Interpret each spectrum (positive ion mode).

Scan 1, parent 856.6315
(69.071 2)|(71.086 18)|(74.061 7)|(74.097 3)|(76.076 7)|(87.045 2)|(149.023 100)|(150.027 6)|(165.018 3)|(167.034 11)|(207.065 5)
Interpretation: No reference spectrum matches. No confident formula. By mass alone: 76.076 C3H10NO+, 74.061 C3H8NO+, 71.086 C5H11+. RT = 2516 s

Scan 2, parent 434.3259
(57.071 11) (C4H9+)|(69.071 7) (C5H9+)|(71.086 15) (C5H11+)|(89.060 4)|(109.101 4)|(125.096 2)|(127.112 6) (C8H15O+)|(149.023 100)|(150.027 9)|(167.034 4) (C8H7O4+)
Interpretation: Best ion formula, uncertain: C26H44NO4+. Estimated probability 0.70. RT = 2520 s

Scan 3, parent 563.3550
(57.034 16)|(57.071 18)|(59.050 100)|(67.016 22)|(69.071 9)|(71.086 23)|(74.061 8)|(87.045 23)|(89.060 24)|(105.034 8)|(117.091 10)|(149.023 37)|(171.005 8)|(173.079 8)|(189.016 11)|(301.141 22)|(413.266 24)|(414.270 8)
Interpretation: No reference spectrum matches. No confident formula. By mass alone: 89.060 C4H9O2+, 87.045 C4H7O2+, 74.061 C3H8NO+, 71.086 C5H11+, 69.071 C5H9+, 59.050 C3H7O+, 57.071 C4H9+, 57.034 C3H5O+. Often a marker: 89.060 (polyethylene glycol unit); isomers are possible. RT = 2517 s

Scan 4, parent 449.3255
(57.071 20) (C4H9+)|(58.066 17)|(60.045 14)|(60.082 4)|(69.071 8) (C5H9+)|(71.086 27) (C5H11+)|(105.034 3)|(123.044 4) (C7H7O2+)|(127.112 3)|(149.023 100)|(150.027 8)|(161.023 4)|(163.075 4)|(165.018 28) (C8H5O4+)|(167.034 4)|(189.055 4) (C11H9O3+)|(207.065 71) (C11H11O4+)|(208.068 9)
Interpretation: Ion C27H45O5+, likely [M+H]+ of C27H44O5; structure open. Estimated probability 0.86. RT = 2518 s

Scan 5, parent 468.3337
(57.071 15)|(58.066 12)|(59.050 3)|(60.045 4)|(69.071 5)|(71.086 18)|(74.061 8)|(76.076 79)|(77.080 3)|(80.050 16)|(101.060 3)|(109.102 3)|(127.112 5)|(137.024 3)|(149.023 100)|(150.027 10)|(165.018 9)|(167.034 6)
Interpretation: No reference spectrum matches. No confident formula. By mass alone: 80.050 C5H6N+, 76.076 C3H10NO+, 74.061 C3H8NO+, 71.086 C5H11+, 58.066 C3H8N+, 57.071 C4H9+. RT = 2519 s

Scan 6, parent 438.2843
(55.055 3)|(57.034 3)|(57.071 16) (C4H9+)|(67.055 2)|(69.071 8) (C5H9+)|(71.050 2)|(71.086 19) (C5H11+)|(109.102 6) (C8H13+)|(111.117 2)|(124.040 3)|(125.096 5) (C8H13O+)|(127.112 9) (C8H15O+)|(149.023 100)|(150.027 9)|(165.018 2)|(167.034 5) (C8H7O4+)|(168.028 2)
Interpretation: Best ion formula, uncertain: C24H40NO6+. Estimated probability 0.82. RT = 2515 s

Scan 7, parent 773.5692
(57.034 17) (C3H5O+)|(57.071 11) (C4H9+)|(59.050 100) (C3H7O+)|(60.053 3)|(69.071 4) (C5H9+)|(71.086 13) (C5H11+)|(81.070 4) (C6H9+)|(87.045 14) (C4H7O2+)|(89.060 4)|(97.065 4)|(99.081 6) (C6H11O+)|(101.060 3)|(109.102 3)|(115.076 9) (C6H11O2+)|(117.091 12) (C6H13O2+)|(149.023 38)|(150.027 3)|(357.208 3)
Interpretation: Tentatively CC(O)COC(C)COC(C)COC(C)COC(C)COC(C)COC(C)COC(C)COC(C)COC(C)COC(C)COC(C)COC(C)CO (C39H80O14, [M+H]+). Class: Organooxygen compounds. Estimated probability 0.56. RT = 2515 s.
Possible structures for C39H80O14 [M+H]+ (probability): CC(O)COC(C)COC(C)COC(C)COC(C)COC(C)COC(C)COC(C)COC(C)COC(C)COC(C)COC(C)COC(C)CO: 56% | not listed: 44%

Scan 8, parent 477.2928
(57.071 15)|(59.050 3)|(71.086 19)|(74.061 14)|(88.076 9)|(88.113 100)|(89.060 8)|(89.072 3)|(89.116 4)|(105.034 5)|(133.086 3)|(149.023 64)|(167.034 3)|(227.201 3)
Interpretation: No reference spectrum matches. No confident formula. By mass alone: 89.060 C4H9O2+, 88.113 C5H14N+, 88.076 C4H10NO+, 74.061 C3H8NO+, 71.086 C5H11+, 57.071 C4H9+. RT = 2519 s

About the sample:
Sample origin: Theonella swinhoei
MS platform: Q Exactive
Study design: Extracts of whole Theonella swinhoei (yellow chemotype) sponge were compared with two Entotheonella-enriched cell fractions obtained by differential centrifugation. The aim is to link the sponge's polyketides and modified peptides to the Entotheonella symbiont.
Strain: yellow chemotype
Project: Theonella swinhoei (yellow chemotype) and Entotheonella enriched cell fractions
